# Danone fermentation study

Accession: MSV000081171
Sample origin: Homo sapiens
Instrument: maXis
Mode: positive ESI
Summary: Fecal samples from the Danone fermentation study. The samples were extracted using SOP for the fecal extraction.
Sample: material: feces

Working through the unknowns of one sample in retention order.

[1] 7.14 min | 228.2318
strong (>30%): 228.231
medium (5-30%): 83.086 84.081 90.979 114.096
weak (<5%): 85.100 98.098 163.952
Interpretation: The ion is C14H30NO+. This scan alone may not settle the call.

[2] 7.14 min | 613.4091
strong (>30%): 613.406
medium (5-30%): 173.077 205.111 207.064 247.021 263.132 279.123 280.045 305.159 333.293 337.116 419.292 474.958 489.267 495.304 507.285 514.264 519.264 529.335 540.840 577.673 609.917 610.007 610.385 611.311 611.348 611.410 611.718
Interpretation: Ion formula probably C35H58NaO7+. Another ion of the same compound would help confirm this.

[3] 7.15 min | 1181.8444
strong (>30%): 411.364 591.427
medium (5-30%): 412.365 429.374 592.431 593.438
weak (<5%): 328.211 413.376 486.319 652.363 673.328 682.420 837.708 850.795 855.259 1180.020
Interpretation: The ion is C70H117O14+. Much of the strong signal is not assigned to this ion.
